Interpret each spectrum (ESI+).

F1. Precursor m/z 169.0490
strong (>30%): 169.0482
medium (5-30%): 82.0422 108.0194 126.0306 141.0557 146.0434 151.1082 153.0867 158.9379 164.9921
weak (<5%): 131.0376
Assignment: The ion is C8H9O4+. This scan alone may not settle the call. RT = 77 s

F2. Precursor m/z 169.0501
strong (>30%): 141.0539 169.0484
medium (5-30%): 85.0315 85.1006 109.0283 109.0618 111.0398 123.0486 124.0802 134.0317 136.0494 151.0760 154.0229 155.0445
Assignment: The ion is C8H9O4+. This scan alone may not settle the call. RT = 78 s

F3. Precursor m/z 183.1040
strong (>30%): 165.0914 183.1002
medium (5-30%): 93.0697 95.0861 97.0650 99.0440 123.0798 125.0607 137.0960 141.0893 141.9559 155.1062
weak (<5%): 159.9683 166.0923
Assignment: C10H15O3+; most likely C10H14O3 as [M+H]+. No structure assigned. RT = 79 s.
Peak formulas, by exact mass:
  m/z 93.0697 C7H9+
  m/z 95.0861 C7H11+
  m/z 97.0650 C6H9O+
  m/z 99.0440 C5H7O2+
  m/z 123.0798 C8H11O+
  m/z 137.0960 C9H13O+
  m/z 155.1062 C9H15O2+
  m/z 165.0914 C10H13O2+
  m/z 183.1002 C10H15O3+ (precursor)

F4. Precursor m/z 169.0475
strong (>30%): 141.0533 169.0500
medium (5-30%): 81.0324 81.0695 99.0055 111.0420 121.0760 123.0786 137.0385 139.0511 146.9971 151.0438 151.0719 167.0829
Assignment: Neutral losses: CO to 141.0533. Low-mass fragments fit 81.0695 C6H9+. RT = 80 s

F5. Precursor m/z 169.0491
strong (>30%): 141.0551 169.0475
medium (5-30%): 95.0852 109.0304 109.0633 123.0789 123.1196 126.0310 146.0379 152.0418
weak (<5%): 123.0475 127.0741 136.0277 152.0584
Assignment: Neutral losses: CO to 141.0551. Low-mass fragments fit 141.0551 C7H9O3+. RT = 81 s

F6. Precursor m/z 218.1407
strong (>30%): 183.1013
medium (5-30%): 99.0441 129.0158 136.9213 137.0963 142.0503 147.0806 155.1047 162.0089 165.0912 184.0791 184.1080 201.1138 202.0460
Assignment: Unknown. RT = 83 s

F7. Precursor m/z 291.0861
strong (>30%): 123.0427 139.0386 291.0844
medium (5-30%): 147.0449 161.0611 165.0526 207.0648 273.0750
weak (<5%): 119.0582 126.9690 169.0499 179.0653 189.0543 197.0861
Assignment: [M+H]+ of C15H14O6; best candidate, uncertain: epicatechin, Oc1cc(O)c2c(c1)OC(c1ccc(O)c(O)c1)C(O)C2. This scan alone may not settle the call. RT = 84 s.
Peak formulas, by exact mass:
  m/z 139.0386 C7H7O3+
  m/z 169.0499 C8H9O4+
  m/z 189.0543 C11H9O3+
  m/z 207.0648 C11H11O4+
  m/z 273.0750 C15H13O5+
  m/z 291.0844 C15H15O6+ (precursor)
Structure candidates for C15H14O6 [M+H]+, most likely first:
  epicatechin, Oc1cc(O)c2c(c1)OC(c1ccc(O)c(O)c1)C(O)C2 (0.54)
  3`,4,4`,5,7-Pentahydroxyflavan, Oc1cc(O)c2c(c1)OC(c1ccc(O)c(O)c1)CC2O (0.03)
  not listed (0.43)

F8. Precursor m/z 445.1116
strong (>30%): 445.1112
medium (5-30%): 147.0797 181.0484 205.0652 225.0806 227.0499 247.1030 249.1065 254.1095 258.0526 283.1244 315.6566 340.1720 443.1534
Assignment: Tentative composition C20H22NaO10+. This ion alone may not settle the call. RT = 85 s
